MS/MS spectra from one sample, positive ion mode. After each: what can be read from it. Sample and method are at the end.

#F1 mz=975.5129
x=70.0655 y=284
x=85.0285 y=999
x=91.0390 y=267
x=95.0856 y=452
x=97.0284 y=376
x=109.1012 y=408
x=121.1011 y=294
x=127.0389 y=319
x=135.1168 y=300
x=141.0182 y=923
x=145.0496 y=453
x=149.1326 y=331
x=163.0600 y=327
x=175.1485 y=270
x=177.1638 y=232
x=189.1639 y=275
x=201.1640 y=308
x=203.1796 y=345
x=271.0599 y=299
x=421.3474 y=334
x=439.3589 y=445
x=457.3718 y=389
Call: By mass alone: 163.0600 C6H11O5+, 149.1326 C11H17+, 145.0496 C6H9O4+, 141.0182 C6H5O4+, 135.1168 C10H15+, 127.0389 C6H7O3+, 121.1011 C9H13+, 109.1012 C8H13+, 97.0284 C5H5O2+, 95.0856 C7H11+, 91.0390 C3H7O3+, 85.0285 C4H5O2+, 70.0655 C4H8N+. Often a marker: 163.0600 (hexose oxonium), 70.0655 (proline immonium); isomers are possible. No confident formula. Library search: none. Retention 4.2 min.

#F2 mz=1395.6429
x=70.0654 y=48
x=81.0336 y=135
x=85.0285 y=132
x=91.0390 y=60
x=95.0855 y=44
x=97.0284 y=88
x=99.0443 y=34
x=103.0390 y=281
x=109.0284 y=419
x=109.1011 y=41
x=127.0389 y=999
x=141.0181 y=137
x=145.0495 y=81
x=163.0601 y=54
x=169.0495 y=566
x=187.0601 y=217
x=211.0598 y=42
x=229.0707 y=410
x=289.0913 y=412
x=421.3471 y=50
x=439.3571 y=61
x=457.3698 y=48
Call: By mass alone: 169.0495 C8H9O4+, 163.0601 C6H11O5+, 145.0495 C6H9O4+, 141.0181 C6H5O4+, 127.0389 C6H7O3+, 109.0284 C6H5O2+, 103.0390 C4H7O3+, 97.0284 C5H5O2+, 91.0390 C3H7O3+, 85.0285 C4H5O2+, 81.0336 C5H5O+. No confident formula. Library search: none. Retention 4.2 min.

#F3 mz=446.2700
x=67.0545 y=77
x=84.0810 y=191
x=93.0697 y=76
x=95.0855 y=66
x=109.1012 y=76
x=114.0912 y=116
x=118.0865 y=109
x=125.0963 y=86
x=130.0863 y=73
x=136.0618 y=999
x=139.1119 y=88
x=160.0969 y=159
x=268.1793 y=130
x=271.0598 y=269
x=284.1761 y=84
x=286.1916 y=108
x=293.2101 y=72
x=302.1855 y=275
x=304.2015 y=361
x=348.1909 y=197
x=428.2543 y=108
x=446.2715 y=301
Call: By mass alone: 160.0969 C7H14NO3+, 139.1119 C9H15O+, 136.0618 C5H6N5+, 130.0863 C6H12NO2+, 125.0963 C8H13O+, 118.0865 C5H12NO2+, 114.0912 C6H12NO+, 109.1012 C8H13+, 95.0855 C7H11+, 93.0697 C7H9+, 84.0810 C5H10N+, 67.0545 C5H7+. Often a marker: 136.0618 (protonated adenine), 84.0810 (lysine or pipecolate immonium); isomers are possible. No confident formula. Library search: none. Retention 4.2 min.

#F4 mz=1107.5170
x=70.0654 y=145 C4H8N+
x=85.0285 y=245 C4H5O2+
x=97.0285 y=326 C5H5O2+
x=111.0441 y=151 C6H7O2+
x=115.0391 y=134 C5H7O3+
x=132.0811 y=98 C9H10N+
x=136.0757 y=908 C8H10NO+
x=141.0183 y=163 C6H5O4+
x=145.0497 y=88 C6H9O4+
x=146.0601 y=226 C9H8NO+
x=159.0917 y=999 C10H11N2+
x=169.0761 y=495 C11H9N2+
x=170.0600 y=88 C11H8NO+
x=181.0975 y=120 C9H13N2O2+
x=245.1284 y=103 C14H17N2O2+
x=273.1230 y=378 C15H17N2O3+
x=301.1540 y=180 C17H21N2O3+
x=318.1809 y=125 C17H24N3O3+
x=384.1546 y=91 C20H22N3O5+
x=401.1821 y=84
x=421.3473 y=104 C30H45O+
x=439.3621 y=97 C20H43N10O+
Call: Best ion formula, uncertain: C56H71N10O14+. Estimated probability 0.78. Retention 4.2 min.

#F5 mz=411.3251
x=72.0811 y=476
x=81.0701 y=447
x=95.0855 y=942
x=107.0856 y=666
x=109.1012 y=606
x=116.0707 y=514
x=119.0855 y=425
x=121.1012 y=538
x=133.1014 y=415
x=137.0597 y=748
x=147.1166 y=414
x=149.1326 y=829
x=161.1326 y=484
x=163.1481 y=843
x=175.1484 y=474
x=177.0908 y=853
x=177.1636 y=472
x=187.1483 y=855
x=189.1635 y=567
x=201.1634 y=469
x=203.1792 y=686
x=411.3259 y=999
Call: By mass alone: 163.1481 C12H19+, 161.1326 C12H17+, 149.1326 C11H17+, 147.1166 C11H15+, 133.1014 C10H13+, 121.1012 C9H13+, 119.0855 C9H11+, 116.0707 C5H10NO2+, 109.1012 C8H13+, 107.0856 C8H11+, 95.0855 C7H11+, 81.0701 C6H9+, 72.0811 C4H10N+. No confident formula. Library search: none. Retention 4.2 min.

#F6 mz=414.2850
x=67.0545 y=133 C5H7+
x=70.0655 y=145 C4H8N+
x=72.0810 y=106 C4H10N+
x=81.0699 y=130 C6H9+
x=84.0809 y=121 C5H10N+
x=86.0601 y=309 C4H8NO+
x=87.0443 y=151 C4H7O2+
x=93.0698 y=123 C7H9+
x=95.0856 y=170 C7H11+
x=98.0600 y=433 C5H8NO+
x=107.0855 y=151 C8H11+
x=109.1013 y=172 C8H13+
x=112.0756 y=447 C6H10NO+
x=130.0862 y=264 C6H12NO2+
x=133.1012 y=107 C10H13+
x=139.1119 y=192 C9H15O+
x=173.1172 y=144 C9H17O3+
x=180.1020 y=111 C10H14NO2+
x=186.1488 y=999 C10H20NO2+
x=228.1596 y=297 C12H22NO3+
x=253.1957 y=142 C19H25+
x=300.1797 y=285 C15H26NO5+
Call: Best ion formula, uncertain: C22H40NO6+. Estimated probability 0.78. Retention 4.3 min.

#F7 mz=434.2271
x=57.0703 y=107 C4H9+
x=67.0546 y=356 C5H7+
x=69.0702 y=164 C5H9+
x=71.0857 y=165 C5H11+
x=79.0543 y=103 C6H7+
x=81.0699 y=347 C6H9+
x=84.0808 y=137 C5H10N+
x=86.0965 y=411 C5H12N+
x=93.0701 y=208 C7H9+
x=95.0854 y=352 C7H11+
x=105.0696 y=124 C8H9+
x=107.0853 y=148 C8H11+
x=109.1010 y=395 C8H13+
x=119.0855 y=150 C9H11+
x=135.1169 y=124 C10H15+
x=146.9818 y=999 C2H5NaO4P+
x=147.1163 y=109 C11H15+
x=229.1800 y=660 C13H25O3+
x=277.2168 y=175
x=295.2265 y=139
x=375.1536 y=518 C15H29NaO7P+ (loss of C3H9N)
x=434.2314 y=191 C18H38NNaO7P+ (precursor)
Call: Likely the lipid LPC 10:0 (C18H38NO7P, [M+Na]+). Estimated probability 0.78. Retention 4.3 min.

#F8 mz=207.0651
x=81.0700 y=213
x=91.0542 y=522 C7H7+
x=93.0698 y=293 C7H9+
x=95.0854 y=240
x=105.0698 y=177 C8H9+
x=107.0854 y=196 C8H11+ (loss of C3O4)
x=109.0650 y=138 C7H9O+ (loss of C4H2O3)
x=119.0491 y=999 C8H7O+ (loss of C3H4O3)
x=119.0855 y=190 C9H11+ (loss of C2O4)
x=133.1009 y=186
x=147.0440 y=832 C9H7O2+ (loss of C2H4O2)
x=147.1168 y=324
x=149.1324 y=228
x=161.1324 y=149
x=162.0548 y=143
x=164.0470 y=193 C9H8O3+•
x=175.0389 y=963 C10H7O3+ (loss of CH4O)
x=179.0701 y=260 C10H11O3+ (loss of CO)
x=189.1273 y=136
x=189.1637 y=227
x=192.0414 y=178 C10H8O4+•
x=207.0650 y=782 C11H11O4+ (precursor)
Call: [M+H-H2O]+ of C11H12O5; probably Sinapic acid, COc1cc(C=CC(=O)O)cc(OC)c1O or a near isomer. Estimated probability 0.82. Retention 4.3 min.
Structure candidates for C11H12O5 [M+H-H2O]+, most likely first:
- Sinapic acid, COc1cc(C=CC(=O)O)cc(OC)c1O: 0.48
- 3-(4-hydroxy-2,5-dimethoxyphenyl)prop-2-enoic acid, COc1cc(C=CC(=O)O)c(OC)cc1O: 0.13
- 3-(3,4-dihydroxy-5-methoxyphenyl)-2-methylprop-2-enoic acid, COc1cc(C=C(C)C(=O)O)cc(O)c1O: 0.07
- 3-(3-hydroxy-4,5-dimethoxyphenyl)prop-2-enoic acid, COc1cc(C=CC(=O)O)cc(O)c1OC: 0.03
- none of these: 0.29

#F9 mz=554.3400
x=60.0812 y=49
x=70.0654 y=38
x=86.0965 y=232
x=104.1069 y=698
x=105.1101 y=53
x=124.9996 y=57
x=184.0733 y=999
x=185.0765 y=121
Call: By mass alone: 104.1069 C5H14NO+, 86.0965 C5H12N+. Often a marker: 104.1069 (choline); isomers are possible. No confident formula. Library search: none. Retention 4.3 min.

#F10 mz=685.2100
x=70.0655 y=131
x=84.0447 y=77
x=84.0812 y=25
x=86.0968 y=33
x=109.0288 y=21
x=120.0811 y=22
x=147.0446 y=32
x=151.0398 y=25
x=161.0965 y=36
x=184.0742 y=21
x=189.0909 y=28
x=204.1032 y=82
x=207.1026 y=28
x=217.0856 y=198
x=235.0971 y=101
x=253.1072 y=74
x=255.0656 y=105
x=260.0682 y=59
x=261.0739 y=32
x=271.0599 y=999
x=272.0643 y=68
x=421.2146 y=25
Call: By mass alone: 84.0447 C4H6NO+, 70.0655 C4H8N+. No confident formula. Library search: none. Retention 4.4 min.

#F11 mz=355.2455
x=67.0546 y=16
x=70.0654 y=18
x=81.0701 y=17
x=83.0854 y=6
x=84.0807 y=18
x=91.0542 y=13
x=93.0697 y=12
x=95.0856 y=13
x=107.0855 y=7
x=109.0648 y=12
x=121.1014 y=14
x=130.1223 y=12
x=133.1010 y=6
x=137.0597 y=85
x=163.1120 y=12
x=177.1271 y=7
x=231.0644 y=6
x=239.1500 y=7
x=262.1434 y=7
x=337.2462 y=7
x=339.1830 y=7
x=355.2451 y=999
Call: By mass alone: 133.1010 C10H13+, 130.1223 C7H16NO+, 121.1014 C9H13+, 109.0648 C7H9O+, 107.0855 C8H11+, 95.0856 C7H11+, 93.0697 C7H9+, 91.0542 C7H7+, 84.0807 C5H10N+, 83.0854 C6H11+, 81.0701 C6H9+, 70.0654 C4H8N+, 67.0546 C5H7+. Often a marker: 91.0542 (benzyl or tropylium), 84.0807 (lysine or pipecolate immonium), 70.0654 (proline immonium); isomers are possible. No confident formula. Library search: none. Retention 4.4 min.

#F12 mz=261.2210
x=67.0544 y=365 C5H7+
x=79.0544 y=333 C6H7+
x=81.0700 y=545 C6H9+
x=91.0542 y=247 C7H7+
x=93.0699 y=467 C7H9+
x=95.0855 y=516 C7H11+
x=105.0700 y=368 C8H9+
x=107.0854 y=454 C8H11+
x=109.1009 y=308 C8H13+
x=119.0857 y=369 C9H11+
x=121.1012 y=489 C9H13+
x=131.0853 y=322 C10H11+
x=133.1011 y=405 C10H13+
x=135.1169 y=307 C10H15+
x=145.1012 y=339 C11H13+
x=147.1168 y=315 C11H15+
x=159.1169 y=314 C12H15+
x=161.1323 y=337 C12H17+
x=214.2163 y=672
x=215.1797 y=273 C16H23+ (loss of C2H6O)
x=243.2121 y=284
x=261.2209 y=999 C18H29O+ (precursor)
Call: Composition C18H29O+; not identified further. Estimated probability 1.00. Retention 4.4 min.

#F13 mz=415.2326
x=58.0655 y=999 C3H8N+
x=67.0542 y=190 C5H7+
x=70.0654 y=359 C4H8N+
x=79.0544 y=253 C6H7+
x=81.0700 y=237 C6H9+
x=83.0859 y=173 C6H11+
x=84.0808 y=281 C5H10N+
x=86.0600 y=341 C4H8NO+
x=86.0964 y=269 C5H12N+
x=91.0543 y=118 C7H7+
x=93.0696 y=240 C7H9+
x=95.0854 y=379 C7H11+
x=97.1011 y=241 C7H13+
x=107.0854 y=256 C8H11+
x=109.1011 y=238 C8H13+
x=119.0851 y=129 C9H11+
x=121.1012 y=122 C9H13+
x=123.0802 y=279 C8H11O+
x=125.0963 y=215 C8H13O+
x=163.1114 y=123 C11H15O+
x=181.0493 y=257 C9H9O4+
x=312.1696 y=372 C18H22N3O2+
Call: [M+H]+ of C22H30N4O4; a weak lead is Tentoxin, CC(C)CC1NC(=O)C(C)N(C)C(=O)CNC(=O)C(=Cc2ccccc2)N(C)C1=O or something close to it. Estimated probability 0.56. Retention 4.4 min.
Structure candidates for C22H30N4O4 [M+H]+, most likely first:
- Tentoxin, CC(C)CC1NC(=O)C(C)N(C)C(=O)CNC(=O)C(=Cc2ccccc2)N(C)C1=O: 0.56
- CCC(C)C1NC(=O)C(C)N(C)C(=O)CNC(=O)C(=Cc2ccccc2)N(C)C1=O (in silico): 0.03
- CCCCC1NC(=O)C(C)N(C)C(=O)CNC(=O)C(=Cc2ccccc2)N(C)C1=O: 0.03
- none of these: 0.38

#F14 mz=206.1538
x=67.0546 y=45 C5H7+
x=79.0543 y=32 C6H7+
x=81.0700 y=63 C6H9+
x=91.0543 y=79 C7H7+
x=93.0699 y=54 C7H9+
x=95.0855 y=57 C7H11+
x=105.0699 y=47 C8H9+
x=107.0855 y=41 C8H11+ (loss of C5H9NO)
x=118.0650 y=55 C8H8N+ (loss of C5H12O)
x=119.0490 y=90 C8H7O+ (loss of C5H13N)
x=120.0807 y=41 C8H10N+ (loss of C5H10O)
x=121.1011 y=48 C9H13+ (loss of C4H7NO)
x=136.0757 y=236 C8H10NO+ (loss of C5H10)
x=145.1010 y=32 C11H13+ (loss of C2H7NO)
x=147.0440 y=78
x=147.1169 y=58 C11H15+ (loss of C2H5NO)
x=150.0912 y=44 C9H12NO+ (loss of C4H8)
x=175.0390 y=100
x=178.1589 y=54 C12H20N+ (loss of CO)
x=179.0700 y=33
x=188.1431 y=155 C13H18N+ (loss of H2O)
x=206.1539 y=999 C13H20NO+ (precursor)
Call: Best ion formula, uncertain: C13H20NO+. Estimated probability 0.88. Retention 4.4 min.

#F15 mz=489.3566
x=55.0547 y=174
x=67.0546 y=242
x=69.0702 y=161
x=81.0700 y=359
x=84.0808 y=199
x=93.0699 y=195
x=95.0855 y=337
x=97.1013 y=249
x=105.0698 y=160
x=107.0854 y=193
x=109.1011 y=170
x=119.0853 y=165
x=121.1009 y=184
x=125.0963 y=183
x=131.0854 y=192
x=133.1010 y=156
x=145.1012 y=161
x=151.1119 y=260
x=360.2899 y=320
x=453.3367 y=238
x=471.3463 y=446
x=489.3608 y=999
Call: Precursor loses H2O to 471.3463, 2 H2O to 453.3367. By mass alone: 151.1119 C10H15O+, 145.1012 C11H13+, 133.1010 C10H13+, 131.0854 C10H11+, 125.0963 C8H13O+, 121.1009 C9H13+, 119.0853 C9H11+, 109.1011 C8H13+, 107.0854 C8H11+, 105.0698 C8H9+, 97.1013 C7H13+, 95.0855 C7H11+, 93.0699 C7H9+, 84.0808 C5H10N+, 81.0700 C6H9+, 69.0702 C5H9+, 67.0546 C5H7+, 55.0547 C4H7+. Often a marker: 84.0808 (lysine or pipecolate immonium); isomers are possible. No confident formula. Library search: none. Retention 4.4 min.

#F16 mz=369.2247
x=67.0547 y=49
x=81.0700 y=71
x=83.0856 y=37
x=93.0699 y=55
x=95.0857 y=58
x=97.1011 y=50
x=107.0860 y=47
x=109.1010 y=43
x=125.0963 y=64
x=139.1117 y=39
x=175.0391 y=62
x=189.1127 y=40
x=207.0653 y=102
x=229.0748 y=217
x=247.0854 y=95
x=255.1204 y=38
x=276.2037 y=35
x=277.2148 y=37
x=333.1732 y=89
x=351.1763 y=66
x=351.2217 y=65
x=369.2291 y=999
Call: By mass alone: 139.1117 C9H15O+, 125.0963 C8H13O+, 109.1010 C8H13+, 107.0860 C8H11+, 97.1011 C7H13+, 95.0857 C7H11+, 93.0699 C7H9+, 83.0856 C6H11+, 81.0700 C6H9+, 67.0547 C5H7+. No confident formula. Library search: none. Retention 4.5 min.

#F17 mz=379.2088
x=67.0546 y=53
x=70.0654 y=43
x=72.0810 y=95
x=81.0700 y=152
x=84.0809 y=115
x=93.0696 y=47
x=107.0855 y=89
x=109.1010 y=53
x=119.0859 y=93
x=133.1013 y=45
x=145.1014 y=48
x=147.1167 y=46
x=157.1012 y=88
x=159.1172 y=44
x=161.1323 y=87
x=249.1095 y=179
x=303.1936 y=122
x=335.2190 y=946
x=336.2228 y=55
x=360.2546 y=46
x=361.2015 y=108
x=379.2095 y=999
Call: Precursor loses CO2 to 335.2190. By mass alone: 161.1323 C12H17+, 157.1012 C12H13+, 145.1014 C11H13+, 119.0859 C9H11+, 109.1010 C8H13+, 107.0855 C8H11+, 84.0809 C5H10N+, 81.0700 C6H9+, 72.0810 C4H10N+, 67.0546 C5H7+. No confident formula. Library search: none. Retention 4.5 min.

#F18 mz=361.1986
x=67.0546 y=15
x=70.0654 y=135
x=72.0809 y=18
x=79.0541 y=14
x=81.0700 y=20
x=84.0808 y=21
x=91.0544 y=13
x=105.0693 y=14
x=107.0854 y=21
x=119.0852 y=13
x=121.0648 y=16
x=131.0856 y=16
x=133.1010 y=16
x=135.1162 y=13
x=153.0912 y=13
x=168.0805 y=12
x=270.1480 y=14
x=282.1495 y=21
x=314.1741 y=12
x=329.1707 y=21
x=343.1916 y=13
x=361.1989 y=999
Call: By mass alone: 153.0912 C9H13O2+, 135.1162 C10H15+, 133.1010 C10H13+, 131.0856 C10H11+, 121.0648 C8H9O+, 119.0852 C9H11+, 107.0854 C8H11+, 105.0693 C8H9+, 91.0544 C7H7+, 84.0808 C5H10N+, 81.0700 C6H9+, 79.0541 C6H7+, 72.0809 C4H10N+, 70.0654 C4H8N+, 67.0546 C5H7+. Often a marker: 84.0808 (lysine or pipecolate immonium), 70.0654 (proline immonium); isomers are possible. No confident formula. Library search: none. Retention 4.5 min.

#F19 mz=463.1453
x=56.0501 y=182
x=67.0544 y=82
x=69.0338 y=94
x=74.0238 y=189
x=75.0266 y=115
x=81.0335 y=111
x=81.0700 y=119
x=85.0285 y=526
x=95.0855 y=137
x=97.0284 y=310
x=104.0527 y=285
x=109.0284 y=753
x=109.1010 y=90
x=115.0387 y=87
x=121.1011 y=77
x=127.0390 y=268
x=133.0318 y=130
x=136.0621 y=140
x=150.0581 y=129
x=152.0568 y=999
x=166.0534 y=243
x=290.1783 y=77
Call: By mass alone: 127.0390 C6H7O3+, 121.1011 C9H13+, 115.0387 C5H7O3+, 109.1010 C8H13+, 109.0284 C6H5O2+, 97.0284 C5H5O2+, 95.0855 C7H11+, 85.0285 C4H5O2+, 81.0700 C6H9+, 81.0335 C5H5O+, 74.0238 C2H4NO2+, 69.0338 C4H5O+, 67.0544 C5H7+, 56.0501 C3H6N+. No confident formula. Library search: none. Retention 4.5 min.

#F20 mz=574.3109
x=50.0497 y=33
x=66.9973 y=32
x=70.0654 y=183 C4H8N+
x=84.0809 y=76 C5H10N+
x=86.0966 y=444 C5H12N+
x=91.0543 y=35
x=95.0855 y=51 C7H11+
x=104.1071 y=999 C5H14NO+
x=120.0807 y=43 C8H10N+
x=146.9818 y=91 C2H5NaO4P+
x=271.0586 y=44
x=280.1312 y=42
x=391.2466 y=397
x=495.4146 y=43
x=495.9326 y=40
x=515.2373 y=513 C23H41NaO9P+ (loss of C3H9N)
x=574.3088 y=50 C26H50NNaO9P+ (precursor)
Call: Tentatively the lipid LPC 18:2;O2 (C26H50NO9P, [M+Na]+). Estimated probability 0.78. Retention 4.5 min.

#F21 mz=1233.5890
x=69.0338 y=72 C4H5O+
x=70.0654 y=36
x=81.0337 y=86 C5H5O+
x=85.0285 y=53 C4H5O2+
x=91.0389 y=39
x=95.0855 y=33
x=97.0285 y=124 C5H5O2+
x=109.0284 y=999 C6H5O2+
x=109.1012 y=34
x=127.0389 y=256 C6H7O3+
x=139.0389 y=60 C7H7O3+
x=141.0182 y=134 C6H5O4+
x=145.0494 y=27
x=149.1328 y=26
x=169.0496 y=306 C8H9O4+
x=187.0599 y=27
x=201.1633 y=27
x=203.1788 y=25
x=229.0706 y=119 C10H13O6+
x=289.0914 y=49 C12H17O8+
x=421.3467 y=49 C30H45O+
x=439.3558 y=41 C30H47O2+
Call: Best ion formula, uncertain: C59H93O27+. Estimated probability 0.80. Retention 4.5 min.

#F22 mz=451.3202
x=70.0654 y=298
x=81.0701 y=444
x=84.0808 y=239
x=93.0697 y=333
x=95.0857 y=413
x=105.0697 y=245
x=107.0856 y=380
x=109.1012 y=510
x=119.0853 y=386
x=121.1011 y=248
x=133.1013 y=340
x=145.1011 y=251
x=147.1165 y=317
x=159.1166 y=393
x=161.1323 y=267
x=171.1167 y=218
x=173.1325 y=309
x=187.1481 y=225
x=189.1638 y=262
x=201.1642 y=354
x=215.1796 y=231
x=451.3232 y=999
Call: By mass alone: 173.1325 C13H17+, 171.1167 C13H15+, 161.1323 C12H17+, 159.1166 C12H15+, 147.1165 C11H15+, 145.1011 C11H13+, 133.1013 C10H13+, 121.1011 C9H13+, 119.0853 C9H11+, 109.1012 C8H13+, 107.0856 C8H11+, 105.0697 C8H9+, 95.0857 C7H11+, 93.0697 C7H9+, 84.0808 C5H10N+, 81.0701 C6H9+, 70.0654 C4H8N+. Often a marker: 84.0808 (lysine or pipecolate immonium), 70.0654 (proline immonium); isomers are possible. No confident formula. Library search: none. Retention 4.5 min.

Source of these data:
Source given for the study: C57BL/6N
Instrument: Q Exactive
Study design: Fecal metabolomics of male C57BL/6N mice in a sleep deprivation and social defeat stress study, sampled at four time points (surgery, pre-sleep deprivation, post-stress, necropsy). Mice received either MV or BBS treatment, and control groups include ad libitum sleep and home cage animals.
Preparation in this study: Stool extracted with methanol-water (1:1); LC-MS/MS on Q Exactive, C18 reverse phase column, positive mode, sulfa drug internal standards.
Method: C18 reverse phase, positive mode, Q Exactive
Time: surgery
Extract: methanol-water (1:1)
Material: control food
Latitude and longitude as deposited: 42.06 N, 87.67 W
Project: ONR Primary - Stool
Accession: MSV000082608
